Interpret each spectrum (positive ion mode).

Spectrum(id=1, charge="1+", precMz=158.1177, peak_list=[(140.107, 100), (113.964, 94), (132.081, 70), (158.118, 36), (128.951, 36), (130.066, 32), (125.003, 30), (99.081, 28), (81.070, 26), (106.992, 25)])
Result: The ion is C8H16NO2+. Some main peaks are unassigned, so the spectrum may be mixed. RT 1.1 min.

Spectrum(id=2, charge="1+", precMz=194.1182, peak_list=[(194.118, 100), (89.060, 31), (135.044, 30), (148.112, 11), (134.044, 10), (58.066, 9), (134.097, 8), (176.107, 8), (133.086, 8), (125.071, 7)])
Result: C11H16NO2+; most likely C11H15NO2 as [M+H]+. No structure assigned. RT 0.8 min.
Annotated peaks: m/z 58.066 C3H8N+ loss of C8H8O2; m/z 134.097 C9H12N+ loss of C2H4O2; m/z 135.044 C8H7O2+ loss of C3H9N; m/z 148.112 C10H14N+ loss of CH2O2; m/z 176.107 C11H14NO+ loss of H2O; m/z 194.118 C11H16NO2+ precursor

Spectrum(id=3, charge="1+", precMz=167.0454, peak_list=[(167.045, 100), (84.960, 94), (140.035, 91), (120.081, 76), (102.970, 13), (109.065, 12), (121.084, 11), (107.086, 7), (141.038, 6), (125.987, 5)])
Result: C7H7N2O3+; most likely C7H6N2O3 as [M+H]+. No structure assigned. Some main peaks are unassigned, so the spectrum may be mixed. RT 0.8 min.

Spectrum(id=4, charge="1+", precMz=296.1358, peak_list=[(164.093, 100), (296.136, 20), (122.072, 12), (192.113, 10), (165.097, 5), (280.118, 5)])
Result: Best ion formula, uncertain: C12H18N5O4+. RT 1.1 min.
Annotated peaks: m/z 122.072 C6H8N3+ loss of C6H10N2O4; m/z 164.093 C7H10N5+ loss of C5H8O4; m/z 192.113 C10H14N3O+ loss of C2H4N2O3; m/z 296.136 C12H18N5O4+ precursor
Possible structures for C12H17N5O4 [M+H]+ (probability): N6,N6-Dimethyladenosine, CN(C)c1ncnc2c1ncn2C1OC(CO)C(O)C1O, p=14%; other, p=86%

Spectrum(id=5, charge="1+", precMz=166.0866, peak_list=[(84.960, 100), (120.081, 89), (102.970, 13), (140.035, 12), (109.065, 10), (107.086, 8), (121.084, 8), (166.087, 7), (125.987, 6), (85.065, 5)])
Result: C9H12NO2+; most likely C9H11NO2 as [M+H]+. No structure assigned. Some main peaks are unassigned, so the spectrum may be mixed. RT 0.9 min.

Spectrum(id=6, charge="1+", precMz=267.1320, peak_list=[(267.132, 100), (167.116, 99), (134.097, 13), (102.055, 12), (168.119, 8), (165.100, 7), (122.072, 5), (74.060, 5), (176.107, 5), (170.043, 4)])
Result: Best ion formula, uncertain: C11H20N2NaO4+. Likely class: Carboxylic acids and derivatives. RT 0.9 min.
Annotated peaks: m/z 74.060 C3H8NO+ loss of C8H12NNaO3; m/z 102.055 C4H8NO2+ loss of C7H12NNaO2; m/z 134.097 C9H12N+ loss of C2H8NNaO4; m/z 165.100 C7H14N2NaO+ loss of C4H6O3; m/z 167.116 C7H16N2NaO+ loss of C4H4O3; m/z 170.043 C5H9NNaO4+ loss of C6H11N; m/z 176.107 C11H14NO+ loss of H6NNaO3; m/z 267.132 C11H20N2NaO4+ precursor

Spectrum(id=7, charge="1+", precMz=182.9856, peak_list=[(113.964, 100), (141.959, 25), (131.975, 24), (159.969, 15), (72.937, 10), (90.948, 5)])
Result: Reads as inorganic or metal-containing ion. RT 1.1 min.

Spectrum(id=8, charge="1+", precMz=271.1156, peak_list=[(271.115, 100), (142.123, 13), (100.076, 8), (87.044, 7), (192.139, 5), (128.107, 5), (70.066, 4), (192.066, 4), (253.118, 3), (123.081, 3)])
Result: By mass alone: 128.107 C7H14NO+, 100.076 C5H10NO+, 87.044 C4H7O2+, 70.066 C4H8N+. Often a marker: 70.066 (proline immonium); isomers are possible. RT 1.1 min.

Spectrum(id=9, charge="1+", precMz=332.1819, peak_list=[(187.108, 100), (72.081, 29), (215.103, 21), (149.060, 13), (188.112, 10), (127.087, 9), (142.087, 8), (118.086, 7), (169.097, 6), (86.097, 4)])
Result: [M+H]+ of C14H25N3O6; a weak lead is Asp-Val-Val, CC(C)C(NC(=O)C(NC(=O)C(N)CC(=O)O)C(C)C)C(=O)O or something close to it. Likely class: Polypeptides. RT 1.1 min.
Annotated peaks: m/z 72.081 C4H10N+; m/z 86.097 C5H12N+; m/z 118.086 C5H12NO2+; m/z 127.087 C6H11N2O+; m/z 142.087 C7H12NO2+ loss of C7H14N2O4; m/z 149.060 C9H9O2+ loss of C5H17N3O4; m/z 169.097 C8H13N2O2+ loss of C6H13NO4; m/z 187.108 C8H15N2O3+ loss of C6H11NO3; m/z 215.103 C9H15N2O4+ loss of C5H11NO2
Possible structures for C14H25N3O6 [M+H]+ (probability): Asp-Val-Val, CC(C)C(NC(=O)C(NC(=O)C(N)CC(=O)O)C(C)C)C(=O)O, p=63%; other, p=37%

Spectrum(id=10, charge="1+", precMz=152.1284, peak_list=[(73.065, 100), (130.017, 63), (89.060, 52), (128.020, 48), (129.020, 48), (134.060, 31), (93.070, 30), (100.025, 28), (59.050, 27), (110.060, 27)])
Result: Tentatively 2-(2-Ethoxyethoxy)ethanol, CCOCCOCCO (C6H14O3, [M+NH4]+). RT 0.9 min.

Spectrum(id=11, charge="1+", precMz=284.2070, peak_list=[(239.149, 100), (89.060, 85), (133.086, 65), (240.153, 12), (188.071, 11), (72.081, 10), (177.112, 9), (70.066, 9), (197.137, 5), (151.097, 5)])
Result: Tentatively 3,6,9,12,15-Pentaoxaheptadecan-1-ol, CCOCCOCCOCCOCCOCCO (C12H26O6, [M+NH4]+). Likely class: Organooxygen compounds. RT 1.0 min.
Annotated peaks: m/z 89.060 C4H9O2+ loss of C8H21NO4; m/z 133.086 C6H13O3+ loss of C6H17NO3; m/z 151.097 C6H15O4+ loss of C6H15NO2; m/z 239.149 C10H23O6+ loss of C2H7N
Possible structures for C12H26O6 [M+NH4]+ (probability): 3,6,9,12,15-Pentaoxaheptadecan-1-ol, CCOCCOCCOCCOCCOCCO, p=52%; other, p=48%

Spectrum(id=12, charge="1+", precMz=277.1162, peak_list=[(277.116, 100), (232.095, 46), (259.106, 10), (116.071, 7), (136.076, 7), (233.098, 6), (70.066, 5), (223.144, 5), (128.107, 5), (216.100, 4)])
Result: Best ion formula, uncertain: C12H18N2NaO4+. RT 0.8 min.
Annotated peaks: m/z 70.066 C4H8N+; m/z 116.071 C5H10NO2+ loss of C7H8NNaO2; m/z 128.107 C7H14NO+ loss of C5H4NNaO3; m/z 136.076 C8H10NO+ loss of C4H8NNaO3; m/z 216.100 C11H15NNaO2+ loss of CH3NO2; m/z 232.095 C11H15NNaO3+ loss of CH3NO; m/z 259.106 C12H16N2NaO3+ loss of H2O; m/z 277.116 C12H18N2NaO4+ precursor

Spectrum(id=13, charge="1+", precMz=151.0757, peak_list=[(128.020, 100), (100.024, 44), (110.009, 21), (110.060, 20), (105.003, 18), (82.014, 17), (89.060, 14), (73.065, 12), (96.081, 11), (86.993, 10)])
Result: C9H11O2+; most likely C9H10O2 as [M+H]+. No structure assigned. Some main peaks are unassigned, so the spectrum may be mixed. RT 0.9 min.

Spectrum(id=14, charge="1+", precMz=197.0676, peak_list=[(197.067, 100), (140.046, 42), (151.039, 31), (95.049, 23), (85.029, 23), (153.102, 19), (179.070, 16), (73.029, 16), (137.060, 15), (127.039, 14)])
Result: By mass alone: 140.046 C5H6N3O2+, 137.060 C8H9O2+, 127.039 C6H7O3+, 95.049 C6H7O+, 73.029 C3H5O2+. RT 1.0 min.

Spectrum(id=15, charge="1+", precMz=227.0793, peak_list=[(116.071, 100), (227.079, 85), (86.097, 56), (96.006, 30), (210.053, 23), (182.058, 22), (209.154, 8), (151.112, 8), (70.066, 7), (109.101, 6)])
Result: [M+Na]+ of C11H12N2O2; a weak lead is Tryptophan, NC(Cc1c[nH]c2ccccc12)C(=O)O or something close to it. RT 1.1 min.
Annotated peaks: m/z 70.066 C4H8N+ loss of C7H4NNaO2; m/z 96.006 C2H3NNaO2+ loss of C9H9N; m/z 116.071 C5H10NO2+ loss of C6H2NNa; m/z 182.058 C10H9NNaO+ loss of CH3NO; m/z 210.053 C11H9NNaO2+ loss of NH3; m/z 227.079 C11H12N2NaO2+ precursor
Possible structures for C11H12N2O2 [M+Na]+ (probability): Tryptophan, NC(Cc1c[nH]c2ccccc12)C(=O)O, p=50%; other, p=50%

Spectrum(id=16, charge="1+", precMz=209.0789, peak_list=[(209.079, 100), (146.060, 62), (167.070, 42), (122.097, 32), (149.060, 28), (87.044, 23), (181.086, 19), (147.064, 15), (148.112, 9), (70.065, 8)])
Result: By mass alone: 87.044 C4H7O2+, 70.065 C4H8N+. RT 0.9 min.

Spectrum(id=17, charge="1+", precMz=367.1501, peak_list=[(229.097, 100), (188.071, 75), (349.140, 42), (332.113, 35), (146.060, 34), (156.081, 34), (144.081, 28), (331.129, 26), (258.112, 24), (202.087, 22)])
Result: Likely 1-beta-D-Glucopyranosyl-L-tryptophan, NC(Cc1cn(C2OC(CO)C(O)C(O)C2O)c2ccccc12)C(=O)O or a close isomer (C17H22N2O7, [M+H]+). RT 1.0 min.
Annotated peaks: m/z 144.081 C10H10N+; m/z 146.060 C9H8NO+; m/z 156.081 C11H10N+; m/z 188.071 C11H10NO2+ loss of C6H13NO5; m/z 202.087 C12H12NO2+ loss of C5H11NO5; m/z 229.097 C13H13N2O2+ loss of C4H10O5; m/z 258.112 C15H16NO3+ loss of C2H7NO4; m/z 331.129 C17H19N2O5+ loss of 2 H2O; m/z 332.113 C17H18NO6+ loss of H2O + NH3; m/z 349.140 C17H21N2O6+ loss of H2O
Possible structures for C17H22N2O7 [M+H]+ (probability): Tryptophan 2-C-mannoside, NC(Cc1c(C2OC(CO)C(O)C(O)C2O)[nH]c2ccccc12)C(=O)O, p=30%; 1-beta-D-Glucopyranosyl-L-tryptophan, NC(Cc1cn(C2OC(CO)C(O)C(O)C2O)c2ccccc12)C(=O)O, p=22%; O=C(O)C1Cc2c([nH]c3ccccc23)C(C(O)C(O)C(O)C(O)CO)N1, p=3%; other, p=45%

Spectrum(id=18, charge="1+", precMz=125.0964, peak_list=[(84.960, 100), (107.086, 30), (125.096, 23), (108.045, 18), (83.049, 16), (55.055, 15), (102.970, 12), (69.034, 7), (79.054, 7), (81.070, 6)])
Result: C8H13O+; most likely C8H12O as [M+H]+. No structure assigned. Some main peaks are unassigned, so the spectrum may be mixed. RT 0.9 min.

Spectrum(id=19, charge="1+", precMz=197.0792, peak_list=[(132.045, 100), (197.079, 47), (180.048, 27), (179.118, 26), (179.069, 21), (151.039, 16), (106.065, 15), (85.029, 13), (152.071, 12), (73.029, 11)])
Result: Best ion formula, uncertain: C8H14NaO4+. This scan alone may not settle the call. Some main peaks are unassigned, so the spectrum may be mixed. RT 0.9 min.

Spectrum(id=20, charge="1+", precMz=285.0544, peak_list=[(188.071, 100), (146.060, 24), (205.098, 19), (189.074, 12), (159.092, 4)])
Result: [M+H]+ of C11H12N2O5S, probably 3-(1H-indol-3-yl)-2-(sulfoamino)propanoic acid, O=C(O)C(Cc1c[nH]c2ccccc12)NS(=O)(=O)O. RT 0.8 min.
Annotated peaks: m/z 146.060 C9H8NO+ loss of C2H5NO4S; m/z 159.092 C10H11N2+ tryptophan immonium; m/z 188.071 C11H10NO2+ (*C(Cc1c[nH]c2ccccc12)C(=O)O); m/z 205.098 C11H13N2O2+ (*NC(Cc1c[nH]c2ccccc12)C(=O)O)
Possible structures for C11H12N2O5S [M+H]+ (probability): 3-(1H-indol-3-yl)-2-(sulfoamino)propanoic acid, O=C(O)C(Cc1c[nH]c2ccccc12)NS(=O)(=O)O, p=71%; other, p=29%

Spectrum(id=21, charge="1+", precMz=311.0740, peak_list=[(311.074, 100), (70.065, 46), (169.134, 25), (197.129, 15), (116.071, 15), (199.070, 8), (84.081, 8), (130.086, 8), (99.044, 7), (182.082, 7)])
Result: By mass alone: 130.086 C6H12NO2+, 116.071 C5H10NO2+, 99.044 C5H7O2+, 84.081 C5H10N+, 70.065 C4H8N+. Often a marker: 84.081 (lysine or pipecolate immonium), 70.065 (proline immonium); isomers are possible. Ranked ion formulas (unconfirmed): C10H19N2O5S2+ (score 0.14, explains 71%). RT 0.9 min.

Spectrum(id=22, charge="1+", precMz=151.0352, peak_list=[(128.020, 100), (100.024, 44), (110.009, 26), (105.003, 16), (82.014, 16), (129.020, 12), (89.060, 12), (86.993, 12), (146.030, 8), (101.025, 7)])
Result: Reads as magnesium adduct ion (MgC5H7N2O2+). RT 1.0 min.

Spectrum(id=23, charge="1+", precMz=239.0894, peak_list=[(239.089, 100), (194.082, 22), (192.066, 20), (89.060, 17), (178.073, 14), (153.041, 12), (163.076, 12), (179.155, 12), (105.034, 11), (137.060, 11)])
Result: By mass alone: 89.060 C4H9O2+. Often a marker: 89.060 (polyethylene glycol unit); isomers are possible. RT 0.8 min.

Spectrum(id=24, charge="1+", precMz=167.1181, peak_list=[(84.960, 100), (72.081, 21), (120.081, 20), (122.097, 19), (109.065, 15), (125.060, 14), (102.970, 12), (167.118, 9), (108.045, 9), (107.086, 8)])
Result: Best ion formula, uncertain: C9H15N2O+. Some main peaks are unassigned, so the spectrum may be mixed. RT 1.1 min.

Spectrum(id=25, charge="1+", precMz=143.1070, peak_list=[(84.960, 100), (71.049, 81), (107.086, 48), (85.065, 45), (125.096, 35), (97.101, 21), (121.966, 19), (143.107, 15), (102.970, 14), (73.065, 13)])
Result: C8H15O2+; most likely C8H14O2 as [M+H]+. No structure assigned. RT 1.1 min.
Annotated peaks: m/z 71.049 C4H7O+ loss of C4H8O; m/z 73.065 C4H9O+ loss of C4H6O; m/z 85.065 C5H9O+ loss of C3H6O; m/z 97.101 C7H13+ loss of CH2O2; m/z 107.086 C8H11+ loss of 2 H2O; m/z 125.096 C8H13O+ loss of H2O; m/z 143.107 C8H15O2+ precursor

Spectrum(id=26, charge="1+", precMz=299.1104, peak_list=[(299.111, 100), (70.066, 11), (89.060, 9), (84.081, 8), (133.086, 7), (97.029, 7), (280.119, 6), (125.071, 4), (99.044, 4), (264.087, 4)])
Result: By mass alone: 133.086 C6H13O3+, 125.071 C6H9N2O+, 99.044 C5H7O2+, 97.029 C5H5O2+, 89.060 C4H9O2+, 84.081 C5H10N+, 70.066 C4H8N+. Often a marker: 133.086 (polyethylene glycol unit), 89.060 (polyethylene glycol unit), 84.081 (lysine or pipecolate immonium); isomers are possible. Ranked ion formulas (unconfirmed): C10H15N6O5+ (score 0.18, explains 69%). RT 0.8 min.

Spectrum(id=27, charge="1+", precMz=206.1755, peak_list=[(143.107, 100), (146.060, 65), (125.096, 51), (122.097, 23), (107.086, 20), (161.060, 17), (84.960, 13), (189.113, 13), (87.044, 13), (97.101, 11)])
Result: Best ion formula, uncertain: C10H24NO3+. RT 1.0 min.
Annotated peaks: m/z 87.044 C4H7O2+ loss of C6H17NO; m/z 97.101 C7H13+ loss of C3H11NO3; m/z 107.086 C8H11+ loss of C2H13NO3; m/z 122.097 C8H12N+ loss of C2H12O3; m/z 125.096 C8H13O+ loss of C2H11NO2; m/z 143.107 C8H15O2+ loss of C2H9NO
Possible structures for C10H20O3 [M+NH4]+ (probability): r-ethyl-3-hydroxyoctanoate, CCCCCC(O)CC(=O)OCC, p=10%; 7-ethoxy-6-hydroxy-2-methylheptan-3-one, CCOCC(O)CCC(=O)C(C)C, p=4%; methyl 7-ethoxyheptanoate, CCOCCCCCCC(=O)OC, p=3%; other, p=83%

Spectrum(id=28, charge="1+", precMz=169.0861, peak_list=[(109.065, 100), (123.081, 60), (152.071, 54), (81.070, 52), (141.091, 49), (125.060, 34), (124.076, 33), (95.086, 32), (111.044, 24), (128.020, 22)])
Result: C9H13O3+; most likely C9H12O3 as [M+H]+. No structure assigned. RT 1.0 min.
Annotated peaks: m/z 81.070 C6H9+ loss of C3H4O3; m/z 95.086 C7H11+ loss of C2H2O3; m/z 109.065 C7H9O+ loss of C2H4O2; m/z 111.044 C6H7O2+ loss of C3H6O; m/z 123.081 C8H11O+ loss of CH2O2; m/z 125.060 C7H9O2+ loss of C2H4O; m/z 141.091 C8H13O2+ loss of CO
Possible structures for C9H12O3 [M+H]+ (probability): 3-methyl-2-(3-oxobutyl)-2H-furan-5-one, CC(=O)CCC1OC(=O)C=C1C, p=8%; 3,5-dimethyl-5-(2-oxopropyl)furan-2-one, CC(=O)CC1(C)C=C(C)C(=O)O1, p=5%; CC(=O)CCC1=C(C)COC1=O (in silico), p=4%; other, p=83%

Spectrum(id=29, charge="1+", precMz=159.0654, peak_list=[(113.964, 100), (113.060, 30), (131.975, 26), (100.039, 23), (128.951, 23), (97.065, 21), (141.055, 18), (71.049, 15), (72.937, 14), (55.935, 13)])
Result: C7H11O4+; most likely C7H10O4 as [M+H]+. No structure assigned. Some main peaks are unassigned, so the spectrum may be mixed. RT 0.8 min.

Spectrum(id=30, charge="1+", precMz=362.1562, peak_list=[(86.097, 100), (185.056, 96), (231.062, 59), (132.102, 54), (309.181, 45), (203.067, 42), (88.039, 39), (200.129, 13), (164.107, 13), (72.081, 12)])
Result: C14H24N3O8+; most likely C14H23N3O8 as [M+H]+. No structure assigned. Likely class: Polypeptides. RT 0.9 min.
Annotated peaks: m/z 72.081 C4H10N+; m/z 86.097 C5H12N+; m/z 88.039 C3H6NO2+; m/z 132.102 C6H14NO2+; m/z 164.107 C10H14NO+ loss of C4H10N2O7; m/z 185.056 C7H9N2O4+ loss of C7H15NO4; m/z 200.129 C10H18NO3+ loss of C4H6N2O5; m/z 203.067 C7H11N2O5+ loss of C7H13NO3; m/z 231.062 C8H11N2O6+ loss of C6H13NO2
Possible structures for C14H23N3O8 [M+H]+ (probability): Asp-Asp-Leu, CC(C)CC(NC(=O)C(CC(=O)O)NC(=O)C(N)CC(=O)O)C(=O)O, p=6%; Asp-Asp-Ile, CCC(C)C(NC(=O)C(CC(=O)O)NC(=O)C(N)CC(=O)O)C(=O)O, p=5%; other, p=89%

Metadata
Organism or sample type: Homo sapiens
Acquired on: Q Exactive
Study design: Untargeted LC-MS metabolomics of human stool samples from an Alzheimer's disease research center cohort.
Run details: material: stool
Title: U19 Stanford ADRC Samples
